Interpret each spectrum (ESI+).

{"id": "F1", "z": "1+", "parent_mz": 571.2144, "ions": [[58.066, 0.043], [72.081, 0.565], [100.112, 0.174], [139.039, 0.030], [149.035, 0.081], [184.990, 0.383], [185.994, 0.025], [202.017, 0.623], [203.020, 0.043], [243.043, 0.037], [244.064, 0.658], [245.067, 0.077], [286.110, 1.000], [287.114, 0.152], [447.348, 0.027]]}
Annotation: Likely probenecid, CCCN(CCC)S(=O)(=O)c1ccc(C(=O)O)cc1 (C13H19NO4S, [2M+H]+). This ion alone may not settle the call. Estimated probability 0.82. Retention 4.4 min.
Peaks: 58.066 C3H8N+ | 72.081 C4H10N+ | 100.112 C6H14N+ (piece *N(CCC)CCC) | 149.035 C7H5N2O2+ | 184.990 C7H5O4S+ (piece *S(=O)(=O)c1ccc(C(=O)O)cc1) | 202.017 C7H8NO4S+ | 244.064 C10H14NO4S+ (piece *N(CCC)S(=O)(=O)c1ccc(C(=O)O)cc1) | 286.110 C13H20NO4S+

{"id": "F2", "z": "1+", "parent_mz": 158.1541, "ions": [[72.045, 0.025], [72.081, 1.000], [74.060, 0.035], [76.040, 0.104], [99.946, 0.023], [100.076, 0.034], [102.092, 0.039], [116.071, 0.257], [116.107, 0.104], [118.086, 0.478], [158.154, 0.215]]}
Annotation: Ion C9H20NO+, likely [M+H]+ of C9H19NO; structure open. Estimated probability 0.72. Retention 4.4 min.
Peaks: 72.081 C4H10N+ loss of C5H10O | 116.107 C6H14NO+ loss of C3H6 | 158.154 precursor

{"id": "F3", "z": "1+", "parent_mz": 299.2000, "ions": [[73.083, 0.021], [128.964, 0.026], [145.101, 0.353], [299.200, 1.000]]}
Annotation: Ion formula probably C20H27O2+. Estimated probability 0.85. Retention 4.5 min.
Peaks: 145.101 C11H13+ | 299.200 precursor

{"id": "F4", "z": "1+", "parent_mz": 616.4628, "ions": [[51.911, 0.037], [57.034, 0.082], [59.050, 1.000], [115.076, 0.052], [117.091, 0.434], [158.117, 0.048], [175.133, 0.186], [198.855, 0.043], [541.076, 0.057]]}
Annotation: Likely PPG (10), CC(O)COC(C)COC(C)COC(C)COC(C)COC(C)COC(C)COC(C)COC(C)COC(C)CO (C30H62O11, [M+NH4]+). Estimated probability 0.81. Retention 4.5 min.
Peaks: 57.034 C3H5O+ | 59.050 C3H7O+ | 115.076 C6H11O2+ | 117.091 C6H13O2+ | 158.117 C8H16NO2+ | 175.133 C9H19O3+
Structure candidates for C30H62O11 [M+NH4]+, most likely first: 0.81 PPG (10), CC(O)COC(C)COC(C)COC(C)COC(C)COC(C)COC(C)COC(C)COC(C)COC(C)CO | 0.06 CC(O)COC(C)COC(C)COC(C)COC(C)COCC(C)OCC(C)OCC(C)OCC(C)OCC(C)O | 0.13 none of these

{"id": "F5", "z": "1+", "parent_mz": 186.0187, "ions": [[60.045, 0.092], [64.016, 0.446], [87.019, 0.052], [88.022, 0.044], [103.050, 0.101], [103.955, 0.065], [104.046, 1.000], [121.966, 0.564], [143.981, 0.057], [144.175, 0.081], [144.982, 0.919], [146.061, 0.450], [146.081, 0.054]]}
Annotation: Low-mass fragments fit 60.045 C2H6NO+. Retention 4.6 min.

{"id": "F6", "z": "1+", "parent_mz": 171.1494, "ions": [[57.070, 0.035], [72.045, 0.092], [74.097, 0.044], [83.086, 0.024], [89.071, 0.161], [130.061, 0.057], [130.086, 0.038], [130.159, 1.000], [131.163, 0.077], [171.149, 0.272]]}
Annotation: Ion formula probably C9H19N2O+. This spectrum alone may not be enough to confirm it. Some main peaks are unassigned, so the spectrum may be mixed. Retention 4.7 min.

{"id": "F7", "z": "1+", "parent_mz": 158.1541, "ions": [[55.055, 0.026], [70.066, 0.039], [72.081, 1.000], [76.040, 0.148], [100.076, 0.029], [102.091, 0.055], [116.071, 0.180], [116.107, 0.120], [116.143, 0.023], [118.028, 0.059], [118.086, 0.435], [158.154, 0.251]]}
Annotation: Ion C9H20NO+, likely [M+H]+ of C9H19NO; structure open. Estimated probability 0.72. Retention 4.8 min.
Peaks: 72.081 C4H10N+ loss of C5H10O | 102.091 C5H12NO+ loss of C4H8 | 116.107 C6H14NO+ loss of C3H6 | 158.154 precursor

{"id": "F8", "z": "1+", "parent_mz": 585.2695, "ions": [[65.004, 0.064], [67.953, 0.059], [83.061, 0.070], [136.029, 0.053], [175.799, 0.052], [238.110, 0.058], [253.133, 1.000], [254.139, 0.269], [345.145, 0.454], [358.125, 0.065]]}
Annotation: Ion C33H37N4O6+, likely [M+H]+ of C33H36N4O6; structure open. Likely class: Tetrapyrroles and derivatives. Estimated probability 0.90. Retention 4.8 min.
Peaks: 83.061 C4H7N2+ | 253.133 C16H17N2O+ | 345.145 C18H21N2O5+
Structure candidates for C33H36N4O6 [M+H]+, most likely first: 0.14 C=CC1=C(C)C(=Cc2[nH]c(Cc3[nH]c(C=C4NC(=O)C(C)=C4CCC(=O)O)c(CCC(=O)O)c3C)c(C)c2C=C)NC1=O | 0.07 C=CC1=C(C)C(=O)NC1=Cc1[nH]c(Cc2[nH]c(C=C3NC(=O)C(C)=C3CCC(=O)O)c(CCC(=O)O)c2C)c(C=C)c1C | 0.04 C=C=c1c(C)c(O)[nH]c1=Cc1[nH]c(Cc2[nH]c(C=c3[nH]c(O)c(C)c3=CCC(=O)O)c(CCC(=O)O)c2C)c(C)c1C=C | 0.75 none of these

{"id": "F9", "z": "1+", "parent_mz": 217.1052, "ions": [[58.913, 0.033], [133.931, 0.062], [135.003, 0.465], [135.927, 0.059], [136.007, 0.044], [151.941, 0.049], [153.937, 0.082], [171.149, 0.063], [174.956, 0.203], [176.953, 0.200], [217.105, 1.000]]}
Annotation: Likely inorganic or metal-containing ion. Estimated probability 0.80. Retention 4.8 min.

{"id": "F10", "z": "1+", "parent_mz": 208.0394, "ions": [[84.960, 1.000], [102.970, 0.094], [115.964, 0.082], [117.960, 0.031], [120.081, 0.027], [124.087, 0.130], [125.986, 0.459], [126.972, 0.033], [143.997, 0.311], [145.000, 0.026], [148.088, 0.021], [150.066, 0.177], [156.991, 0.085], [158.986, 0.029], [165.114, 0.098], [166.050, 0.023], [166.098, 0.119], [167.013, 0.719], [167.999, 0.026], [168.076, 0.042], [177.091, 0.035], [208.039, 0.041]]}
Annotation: Probably not a sample metabolite as such: calcium adduct ion, CaC7H10N3O2+. Estimated probability 0.60. Retention 4.8 min.

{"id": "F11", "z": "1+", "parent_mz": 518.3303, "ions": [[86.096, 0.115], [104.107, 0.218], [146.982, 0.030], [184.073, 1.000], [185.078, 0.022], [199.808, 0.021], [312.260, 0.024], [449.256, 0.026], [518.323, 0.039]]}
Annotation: Low-mass fragments fit 104.107 C5H14NO+, 86.096 C5H12N+. Possible markers: 104.107 (choline). Retention 4.9 min.

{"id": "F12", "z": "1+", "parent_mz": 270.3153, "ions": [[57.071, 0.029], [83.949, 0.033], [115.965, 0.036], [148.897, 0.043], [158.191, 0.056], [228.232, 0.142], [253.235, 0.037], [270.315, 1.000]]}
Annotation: Ion formula probably C18H40N+. Retention 4.9 min.

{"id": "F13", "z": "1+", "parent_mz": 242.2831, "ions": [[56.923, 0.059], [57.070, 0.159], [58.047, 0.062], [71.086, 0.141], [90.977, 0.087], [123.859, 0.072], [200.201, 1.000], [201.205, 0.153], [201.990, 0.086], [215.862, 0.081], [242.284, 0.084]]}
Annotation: Ion formula C16H36N+; adduct and structure open. Some main peaks are unassigned, so the spectrum may be mixed. Retention 5.0 min.

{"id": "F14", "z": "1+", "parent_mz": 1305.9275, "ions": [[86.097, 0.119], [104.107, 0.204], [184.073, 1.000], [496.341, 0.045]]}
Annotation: Low-mass fragments fit 104.107 C5H14NO+, 86.097 C5H12N+. Possible markers: 104.107 (choline). Retention 5.1 min.

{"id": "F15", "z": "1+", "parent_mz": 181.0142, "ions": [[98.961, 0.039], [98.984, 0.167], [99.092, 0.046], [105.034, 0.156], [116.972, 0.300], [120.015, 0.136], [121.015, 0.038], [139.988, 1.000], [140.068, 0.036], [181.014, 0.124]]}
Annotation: Probably not a sample metabolite as such: nickel adduct ion, NiC6H9N3+. Estimated probability 0.50. Retention 5.3 min.

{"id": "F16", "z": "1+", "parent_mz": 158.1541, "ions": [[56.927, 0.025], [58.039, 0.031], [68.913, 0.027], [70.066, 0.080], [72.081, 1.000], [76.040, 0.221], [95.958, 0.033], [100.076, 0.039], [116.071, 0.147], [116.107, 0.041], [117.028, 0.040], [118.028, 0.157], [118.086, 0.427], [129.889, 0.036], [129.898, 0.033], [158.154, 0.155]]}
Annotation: Ion C9H20NO+, likely [M+H]+ of C9H19NO; structure open. Estimated probability 0.71. Retention 5.3 min.
Peaks: 70.066 C4H8N+ loss of C5H12O | 72.081 C4H10N+ loss of C5H10O | 116.107 C6H14NO+ loss of C3H6 | 158.154 precursor

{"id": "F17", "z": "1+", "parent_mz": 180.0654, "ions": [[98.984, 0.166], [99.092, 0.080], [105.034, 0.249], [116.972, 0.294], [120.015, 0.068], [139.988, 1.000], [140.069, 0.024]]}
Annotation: Ion formula C9H10NO3+; adduct and structure open. Some main peaks are unassigned, so the spectrum may be mixed. Retention 5.3 min.

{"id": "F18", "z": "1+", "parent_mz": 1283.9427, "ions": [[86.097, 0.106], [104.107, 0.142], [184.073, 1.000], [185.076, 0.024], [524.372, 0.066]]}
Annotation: Low-mass fragments fit 104.107 C5H14NO+, 86.097 C5H12N+. Retention 5.4 min.

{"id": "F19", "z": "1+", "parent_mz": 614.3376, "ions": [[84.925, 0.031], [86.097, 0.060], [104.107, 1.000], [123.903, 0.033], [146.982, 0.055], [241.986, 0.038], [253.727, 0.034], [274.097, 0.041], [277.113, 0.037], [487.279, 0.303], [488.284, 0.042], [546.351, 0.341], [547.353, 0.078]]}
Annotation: Low-mass fragments fit 104.107 C5H14NO+, 86.097 C5H12N+. Possible markers: 104.107 (choline). Retention 5.4 min.

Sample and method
Species: Rattus norvegicus
Instrument: Q Exactive
Preparation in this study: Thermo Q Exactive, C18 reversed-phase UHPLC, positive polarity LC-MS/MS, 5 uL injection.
Sample metadata: method: C18 RP-UHPLC, Q Exactive, positive mode; material: plasma
